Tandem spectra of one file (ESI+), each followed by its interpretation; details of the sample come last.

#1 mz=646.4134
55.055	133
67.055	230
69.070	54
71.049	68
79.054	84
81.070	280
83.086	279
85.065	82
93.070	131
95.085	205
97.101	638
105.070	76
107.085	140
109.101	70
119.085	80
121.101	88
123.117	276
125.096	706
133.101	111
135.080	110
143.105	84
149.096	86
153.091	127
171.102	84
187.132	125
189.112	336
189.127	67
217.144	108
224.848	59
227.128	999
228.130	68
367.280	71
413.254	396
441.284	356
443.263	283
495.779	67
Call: Fragments with one fitting formula: 171.102 C9H15O3+, 153.091 C9H13O2+, 149.096 C10H13O+, 133.101 C10H13+, 123.117 C9H15+, 119.085 C9H11+, 109.101 C8H13+, 107.085 C8H11+, 105.070 C8H9+, 97.101 C7H13+, 95.085 C7H11+, 93.070 C7H9+, 85.065 C5H9O+, 83.086 C6H11+, 81.070 C6H9+, 79.054 C6H7+, 71.049 C4H7O+, 69.070 C5H9+, 67.055 C5H7+, 55.055 C4H7+. Tentative formulas, best first: C33H60NO11+ (score 0.21, explains 100%). Elutes at 7.0 min.

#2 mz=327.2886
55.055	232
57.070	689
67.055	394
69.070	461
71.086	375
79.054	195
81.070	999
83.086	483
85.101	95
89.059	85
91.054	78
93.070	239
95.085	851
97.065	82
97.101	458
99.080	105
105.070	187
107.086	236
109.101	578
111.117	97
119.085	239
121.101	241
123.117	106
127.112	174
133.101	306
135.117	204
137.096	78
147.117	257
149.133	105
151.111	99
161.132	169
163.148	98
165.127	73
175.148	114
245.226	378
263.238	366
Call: C20H39O3+; most likely C20H38O3 as [M+H]+. No structure assigned. Confidence 0.75. Elutes at 7.0 min.
Structure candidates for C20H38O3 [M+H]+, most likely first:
ethyl 8-(3-octyloxiran-2-yl)octanoate, CCCCCCCCC1OC1CCCCCCCC(=O)OCC (0.14)
not listed (0.86)
Peaks:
55.055 C4H7+
57.070 C4H9+
67.055 C5H7+
69.070 C5H9+
71.086 C5H11+
79.054 C6H7+
81.070 C6H9+
83.086 C6H11+
85.101 C6H13+
91.054 C7H7+
93.070 C7H9+
95.085 C7H11+
97.065 C6H9O+
97.101 C7H13+
99.080 C6H11O+
105.070 C8H9+
107.086 C8H11+
109.101 C8H13+
111.117 C8H15+
119.085 C9H11+
123.117 C9H15+
127.112 C8H15O+
133.101 C10H13+ (C10H26O3 lost)
135.117 C10H15+ (C10H24O3 lost)
137.096 C9H13O+ (C11H26O2 lost)
147.117 C11H15+ (C9H24O3 lost)
149.133 C11H17+ (C9H22O3 lost)
151.111 C10H15O+ (C10H24O2 lost)
161.132 C12H17+ (C8H22O3 lost)
163.148 C12H19+ (C8H20O3 lost)
165.127 C11H17O+ (C9H22O2 lost)
175.148 C13H19+ (C7H20O3 lost)
245.226 C18H29+ (C2H10O3 lost)

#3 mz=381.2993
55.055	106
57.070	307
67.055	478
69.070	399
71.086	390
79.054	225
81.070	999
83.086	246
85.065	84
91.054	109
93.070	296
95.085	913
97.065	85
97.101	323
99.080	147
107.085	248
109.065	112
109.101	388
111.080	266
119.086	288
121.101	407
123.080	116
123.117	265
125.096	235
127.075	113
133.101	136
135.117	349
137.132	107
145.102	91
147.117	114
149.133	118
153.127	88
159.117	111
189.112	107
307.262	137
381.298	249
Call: Best ion formula, uncertain: C23H41O4+. Elutes at 7.0 min.
Peaks:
55.055 C4H7+
57.070 C4H9+
67.055 C5H7+
69.070 C5H9+
71.086 C5H11+
79.054 C6H7+
81.070 C6H9+
83.086 C6H11+
85.065 C5H9O+
91.054 C7H7+
93.070 C7H9+
95.085 C7H11+
97.065 C6H9O+
97.101 C7H13+
99.080 C6H11O+
107.085 C8H11+
109.065 C7H9O+
109.101 C8H13+
111.080 C7H11O+
119.086 C9H11+
123.117 C9H15+
127.075 C7H11O2+
133.101 C10H13+
135.117 C10H15+
137.132 C10H17+
145.102 C11H13+
147.117 C11H15+
149.133 C11H17+
153.127 C10H17O+
159.117 C12H15+
189.112 C9H17O4+ (C14H24 lost)
307.262 C20H35O2+ (C3H6O2 lost)
381.298 C23H41O4+ (precursor)

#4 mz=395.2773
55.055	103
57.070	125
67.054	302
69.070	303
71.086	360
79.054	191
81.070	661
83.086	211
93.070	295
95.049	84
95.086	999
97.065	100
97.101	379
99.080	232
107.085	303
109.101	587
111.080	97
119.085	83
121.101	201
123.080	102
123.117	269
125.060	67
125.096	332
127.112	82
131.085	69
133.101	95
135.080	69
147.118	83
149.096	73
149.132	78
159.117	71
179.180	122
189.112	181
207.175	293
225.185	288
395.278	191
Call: Best ion formula, uncertain: C21H40NaO5+. This ion alone may not settle the call. Confidence 0.64. Elutes at 7.1 min.
Peaks:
55.055 C4H7+
57.070 C4H9+
67.054 C5H7+
69.070 C5H9+
71.086 C5H11+
79.054 C6H7+
81.070 C6H9+
83.086 C6H11+
93.070 C7H9+
95.049 C6H7O+
95.086 C7H11+
97.065 C6H9O+
97.101 C7H13+
99.080 C6H11O+
107.085 C8H11+
109.101 C8H13+
111.080 C7H11O+
119.085 C9H11+
123.117 C9H15+
125.060 C7H9O2+
127.112 C8H15O+
131.085 C10H11+
133.101 C10H13+
147.118 C11H15+
149.096 C10H13O+
149.132 C11H17+
159.117 C12H15+
179.180 C13H23+
189.112 C9H17O4+
207.175 C14H23O+ (C7H17NaO4 lost)
225.185 C14H25O2+ (C7H15NaO3 lost)
395.278 C21H40NaO5+ (precursor)

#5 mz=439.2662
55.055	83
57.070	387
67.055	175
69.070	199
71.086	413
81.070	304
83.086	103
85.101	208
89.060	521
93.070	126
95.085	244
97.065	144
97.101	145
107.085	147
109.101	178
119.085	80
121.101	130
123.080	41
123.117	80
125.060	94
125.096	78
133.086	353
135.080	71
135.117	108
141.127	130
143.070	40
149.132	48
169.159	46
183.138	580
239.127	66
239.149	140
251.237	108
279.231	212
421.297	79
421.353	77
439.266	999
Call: Fragments with one fitting formula: 169.159 C11H21O+, 149.132 C11H17+, 143.070 C7H11O3+, 141.127 C9H17O+, 135.117 C10H15+, 133.086 C6H13O3+, 125.060 C7H9O2+, 123.117 C9H15+, 119.085 C9H11+, 109.101 C8H13+, 107.085 C8H11+, 97.101 C7H13+, 97.065 C6H9O+, 95.085 C7H11+, 93.070 C7H9+, 89.060 C4H9O2+, 85.101 C6H13+, 83.086 C6H11+, 81.070 C6H9+, 71.086 C5H11+, 69.070 C5H9+, 67.055 C5H7+, 57.070 C4H9+, 55.055 C4H7+. Tentative formulas, best first: C22H40NaO7+ (score 0.26, explains 100%). Elutes at 7.1 min.

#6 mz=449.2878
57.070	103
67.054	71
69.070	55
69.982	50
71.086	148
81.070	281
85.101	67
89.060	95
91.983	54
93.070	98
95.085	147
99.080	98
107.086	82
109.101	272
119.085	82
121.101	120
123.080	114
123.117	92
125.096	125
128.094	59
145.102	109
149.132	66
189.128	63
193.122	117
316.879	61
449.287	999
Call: Fragments with one fitting formula: 149.132 C11H17+, 145.102 C11H13+, 123.117 C9H15+, 119.085 C9H11+, 109.101 C8H13+, 107.086 C8H11+, 99.080 C6H11O+, 95.085 C7H11+, 93.070 C7H9+, 89.060 C4H9O2+, 85.101 C6H13+, 81.070 C6H9+, 71.086 C5H11+, 69.070 C5H9+, 67.054 C5H7+, 57.070 C4H9+. Tentative formulas, best first: C26H41O6+ (score 0.38, explains 100%). Elutes at 7.1 min.

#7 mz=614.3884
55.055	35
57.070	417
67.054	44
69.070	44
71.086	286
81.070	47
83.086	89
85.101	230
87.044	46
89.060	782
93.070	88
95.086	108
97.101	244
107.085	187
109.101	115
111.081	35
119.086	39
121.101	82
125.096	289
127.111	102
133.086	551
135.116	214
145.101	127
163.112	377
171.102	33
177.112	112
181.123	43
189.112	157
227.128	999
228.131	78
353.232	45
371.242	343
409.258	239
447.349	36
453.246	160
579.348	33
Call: Tentative formulas, best first: C32H56NO10+ (score 0.80, explains 96%). Top candidate: [M+NH4]+ of C32H52O10. Assuming C32H56NO10+: fragments: 409.258 C23H37O6+, 371.242 C20H35O6+, 353.232 C20H33O5+, 227.128 C12H19O4+, 189.112 C9H17O4+, 181.123 C11H17O2+, 177.112 C8H17O4+, 163.112 C11H15O+, 145.101 C11H13+, 135.116 C10H15+, 133.086 C6H13O3+, 127.111 C8H15O+, 109.101 C8H13+, 107.085 C8H11+, 97.101 C7H13+, 95.086 C7H11+, 93.070 C7H9+, 89.060 C4H9O2+, 87.044 C4H7O2+, 85.101 C6H13+, 83.086 C6H11+, 81.070 C6H9+, 71.086 C5H11+, 69.070 C5H9+, 67.054 C5H7+, 57.070 C4H9+. Elutes at 7.2 min.

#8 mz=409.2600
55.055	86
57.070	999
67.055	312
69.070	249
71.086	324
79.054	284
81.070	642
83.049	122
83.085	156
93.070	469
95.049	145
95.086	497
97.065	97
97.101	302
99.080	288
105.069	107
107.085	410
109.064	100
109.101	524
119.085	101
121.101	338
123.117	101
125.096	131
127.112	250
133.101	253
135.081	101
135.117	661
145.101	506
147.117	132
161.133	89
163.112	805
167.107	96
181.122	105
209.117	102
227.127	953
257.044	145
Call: Fragments with one fitting formula: 167.107 C10H15O2+, 163.112 C11H15O+, 161.133 C12H17+, 147.117 C11H15+, 145.101 C11H13+, 135.117 C10H15+, 133.101 C10H13+, 127.112 C8H15O+, 123.117 C9H15+, 119.085 C9H11+, 109.101 C8H13+, 109.064 C7H9O+, 107.085 C8H11+, 105.069 C8H9+, 99.080 C6H11O+, 97.101 C7H13+, 97.065 C6H9O+, 95.086 C7H11+, 95.049 C6H7O+, 93.070 C7H9+, 83.085 C6H11+, 83.049 C5H7O+, 81.070 C6H9+, 79.054 C6H7+, 71.086 C5H11+, 69.070 C5H9+, 67.055 C5H7+, 57.070 C4H9+. Elutes at 7.2 min.

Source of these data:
Species: Homo sapiens
Instrument: Q Exactive
Preparation in this study: Stool extracted with ethanol-water (9:1); reverse-phase C18 LC-MS/MS on a Q Exactive, positive electrospray mode, 5 uL injection.
Extract: ethanol-water (9:1)
Method: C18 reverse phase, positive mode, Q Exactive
Time: visit 1
Treatment: sleep restriction/sleep loss
Material: stool
Title: ONR Primary - Stool
Keywords: metabolomics, GNPS, Humans, Sleep
MassIVE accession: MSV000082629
